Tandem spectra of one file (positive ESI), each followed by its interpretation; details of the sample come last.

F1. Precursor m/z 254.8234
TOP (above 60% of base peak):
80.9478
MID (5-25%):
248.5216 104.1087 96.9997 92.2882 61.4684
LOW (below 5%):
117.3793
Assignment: Probably not a sample metabolite as such: salt cluster ion, Cl4Na5+. A better scan would help confirm this. Retention 505 s. CE 50.

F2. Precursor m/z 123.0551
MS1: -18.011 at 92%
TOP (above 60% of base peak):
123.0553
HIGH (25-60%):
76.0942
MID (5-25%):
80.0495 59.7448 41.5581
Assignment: Composition C6H7N2O+; not identified further. A better scan would help confirm this. Retention 504 s. CE 50.

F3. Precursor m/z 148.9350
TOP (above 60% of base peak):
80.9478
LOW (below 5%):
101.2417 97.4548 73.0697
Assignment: Probably not a sample metabolite as such: salt cluster ion, CHO2ClNa3+. A better scan would help confirm this. Retention 507 s. CE 50.

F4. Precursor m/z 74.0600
TOP (above 60% of base peak):
46.0651 [C2H8N+]
MID (5-25%):
74.0602 [C3H8NO+ precursor]
LOW (below 5%):
56.0495 [C3H6N+]
Assignment: Tentatively Dimethylformamide, CN(C)C=O (C3H7NO, [M+H]+). The spectrum may be mixed. Retention 502 s. CE 50.
Ranked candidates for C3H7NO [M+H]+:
- Dimethylformamide, CN(C)C=O, p=53%
- N-Methylacetamide, CNC(C)=O, p=13%
- Aminoacetone, CC(=O)CN, p=4%
- Propanamide, CCC(N)=O, p=3%
- none of these, p=27%

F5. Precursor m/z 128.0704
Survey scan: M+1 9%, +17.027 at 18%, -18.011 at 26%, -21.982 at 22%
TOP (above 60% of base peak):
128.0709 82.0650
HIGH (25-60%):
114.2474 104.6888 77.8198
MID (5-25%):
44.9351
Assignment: Composition C6H10NO2+; not identified further. A better scan would help confirm this. Retention 502 s. CE 50.

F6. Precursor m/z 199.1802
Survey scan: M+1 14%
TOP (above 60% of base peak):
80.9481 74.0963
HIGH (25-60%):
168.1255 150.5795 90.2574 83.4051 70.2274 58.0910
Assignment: Best ion formula, uncertain: C11H23N2O+. A better scan would help confirm this. Some main peaks are unassigned, so the spectrum may be mixed. Retention 502 s. CE 50.

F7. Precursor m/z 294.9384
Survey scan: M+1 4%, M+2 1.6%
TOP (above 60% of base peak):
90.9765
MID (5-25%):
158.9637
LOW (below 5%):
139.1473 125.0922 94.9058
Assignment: Likely inorganic or metal-containing ion. Retention 508 s. CE 50.

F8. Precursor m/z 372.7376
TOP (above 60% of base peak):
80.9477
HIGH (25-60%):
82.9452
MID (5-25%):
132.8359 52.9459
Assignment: Likely inorganic or metal-containing ion. A better scan would help confirm this. Retention 506 s. CE 50.

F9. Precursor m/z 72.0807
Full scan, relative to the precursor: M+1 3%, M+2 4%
TOP (above 60% of base peak):
72.0807 [C4H10N+ precursor]
HIGH (25-60%):
55.0543 [C4H7+]
MID (5-25%):
54.3123 51.5675 50.2689 49.8371 44.4609 44.0496 [C2H6N+]
Assignment: Ion C4H10N+, likely [M+H]+ of C4H9N; structure open. Retention 505 s. CE 50.
Ranked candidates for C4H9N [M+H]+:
- Pyrrolidine, C1CCNC1, p=18%
- butan-1-imine, CCCC=N, p=3%
- none of these, p=79%

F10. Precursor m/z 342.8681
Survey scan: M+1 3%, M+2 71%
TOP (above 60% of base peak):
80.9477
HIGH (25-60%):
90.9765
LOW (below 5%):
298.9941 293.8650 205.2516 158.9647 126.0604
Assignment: Likely inorganic or metal-containing ion. Retention 508 s. CE 50.

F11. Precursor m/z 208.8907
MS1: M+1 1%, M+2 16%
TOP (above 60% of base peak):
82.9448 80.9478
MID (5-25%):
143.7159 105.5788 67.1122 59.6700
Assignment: Likely inorganic or metal-containing ion. Retention 506 s. CE 50.

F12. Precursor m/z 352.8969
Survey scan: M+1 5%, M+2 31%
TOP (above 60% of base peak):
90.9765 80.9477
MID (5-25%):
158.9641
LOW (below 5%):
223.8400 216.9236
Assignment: Likely inorganic or metal-containing ion. Retention 508 s. CE 50.

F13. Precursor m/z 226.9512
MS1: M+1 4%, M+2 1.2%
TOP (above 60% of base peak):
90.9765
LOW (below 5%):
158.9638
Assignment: Probably not a sample metabolite as such: salt cluster ion, C3H3O6Na4+. Retention 507 s. CE 50.

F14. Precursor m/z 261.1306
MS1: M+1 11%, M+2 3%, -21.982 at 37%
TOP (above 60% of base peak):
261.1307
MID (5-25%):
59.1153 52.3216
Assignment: Best ion formula, uncertain: C10H22NaO6+. This ion alone may not settle the call. Retention 503 s. CE 50.

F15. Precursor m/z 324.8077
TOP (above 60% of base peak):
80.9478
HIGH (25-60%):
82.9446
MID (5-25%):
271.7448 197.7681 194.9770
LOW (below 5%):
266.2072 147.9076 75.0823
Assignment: Likely inorganic or metal-containing ion. Retention 507 s. CE 50.

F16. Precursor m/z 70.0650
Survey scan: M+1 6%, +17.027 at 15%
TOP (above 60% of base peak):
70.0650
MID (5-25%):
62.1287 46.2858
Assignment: Composition C4H8N+; not identified further. This ion alone may not settle the call. Retention 504 s. CE 50.

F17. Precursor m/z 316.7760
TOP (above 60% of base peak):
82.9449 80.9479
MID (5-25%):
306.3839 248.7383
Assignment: Likely inorganic or metal-containing ion. A better scan would help confirm this. Retention 504 s. CE 50.

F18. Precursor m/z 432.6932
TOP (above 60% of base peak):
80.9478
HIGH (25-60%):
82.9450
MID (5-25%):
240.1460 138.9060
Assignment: Likely inorganic or metal-containing ion. A better scan would help confirm this. Retention 506 s. CE 50.

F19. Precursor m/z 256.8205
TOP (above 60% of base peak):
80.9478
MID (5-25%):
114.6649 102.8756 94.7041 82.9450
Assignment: Likely inorganic or metal-containing ion. A better scan would help confirm this. Retention 504 s. CE 50.

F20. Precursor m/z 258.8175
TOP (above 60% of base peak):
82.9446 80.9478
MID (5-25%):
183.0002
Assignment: Composition C2H2Cl6Na+; not identified further. This ion alone may not settle the call. Retention 506 s. CE 50.

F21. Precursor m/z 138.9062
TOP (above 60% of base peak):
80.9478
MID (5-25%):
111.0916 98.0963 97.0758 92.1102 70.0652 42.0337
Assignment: Unknown. The spectrum may be mixed. Retention 505 s. CE 50.

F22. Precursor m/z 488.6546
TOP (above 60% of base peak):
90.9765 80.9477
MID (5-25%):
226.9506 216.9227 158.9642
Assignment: Likely inorganic or metal-containing ion. Retention 507 s. CE 50.

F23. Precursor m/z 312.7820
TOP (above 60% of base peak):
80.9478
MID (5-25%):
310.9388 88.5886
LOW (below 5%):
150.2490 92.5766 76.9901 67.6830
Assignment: Likely inorganic or metal-containing ion. A better scan would help confirm this. Retention 505 s. CE 50.

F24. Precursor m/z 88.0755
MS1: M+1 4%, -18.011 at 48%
TOP (above 60% of base peak):
88.0756 [C4H10NO+ precursor] 70.0651 [C4H8N+]
HIGH (25-60%):
43.0177 [C2H3O+]
MID (5-25%):
69.1504 51.4664
Assignment: Ion C4H10NO+, likely [M+H]+ of C4H9NO; structure open. Retention 504 s. CE 50.
Ranked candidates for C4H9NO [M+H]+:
- Dimethylacetamide, CC(=O)N(C)C, p=12%
- 3-aminobutan-2-one, CC(=O)C(C)N, p=7%
- pyrrolidin-3-ol, OC1CCNC1, p=4%
- 2-(1-Aziridinyl)ethanol, OCCN1CC1, p=3%
- none of these, p=74%

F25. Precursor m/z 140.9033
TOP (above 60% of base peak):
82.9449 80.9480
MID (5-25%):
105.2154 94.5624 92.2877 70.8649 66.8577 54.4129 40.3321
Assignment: Likely Chloroform, ClC(Cl)Cl (CHCl3, [M+Na]+). Some main peaks are unassigned, so the spectrum may be mixed. Retention 505 s. CE 50.

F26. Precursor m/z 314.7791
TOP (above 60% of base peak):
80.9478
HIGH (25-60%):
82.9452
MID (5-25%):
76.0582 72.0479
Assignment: Likely inorganic or metal-containing ion. A better scan would help confirm this. Retention 504 s. CE 50.

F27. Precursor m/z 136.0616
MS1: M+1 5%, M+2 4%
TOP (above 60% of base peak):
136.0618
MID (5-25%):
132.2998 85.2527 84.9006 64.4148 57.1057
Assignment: Best ion formula, uncertain: C5H6N5+. May be an in-source fragment. Retention 503 s. CE 50.

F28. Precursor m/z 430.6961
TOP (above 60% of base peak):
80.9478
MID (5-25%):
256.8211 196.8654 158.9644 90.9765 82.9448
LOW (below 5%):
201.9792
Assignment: Likely inorganic or metal-containing ion. Retention 506 s. CE 50.

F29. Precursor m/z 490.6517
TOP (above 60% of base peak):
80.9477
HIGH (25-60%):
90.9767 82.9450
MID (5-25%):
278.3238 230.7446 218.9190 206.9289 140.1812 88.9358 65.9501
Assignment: Likely inorganic or metal-containing ion. A better scan would help confirm this. Retention 507 s. CE 50.

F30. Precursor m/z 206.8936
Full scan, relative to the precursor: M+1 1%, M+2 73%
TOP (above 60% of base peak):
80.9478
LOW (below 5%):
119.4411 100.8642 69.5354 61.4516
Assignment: Probably not a sample metabolite as such: salt cluster ion, CHO2Cl2Na4+. A better scan would help confirm this. Retention 505 s. CE 50.

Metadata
Species: Homo sapiens (uninfected)
Instrument: Thermo Orbitrap Exploris 240
This injection: health: uninfected; material: red blood cells; time: 8 h; dose: 41 µM; chromatography: HILIC; Atlantis Premier BEH Z-HILIC (100 x 2.1mm, 1.7um)
Study: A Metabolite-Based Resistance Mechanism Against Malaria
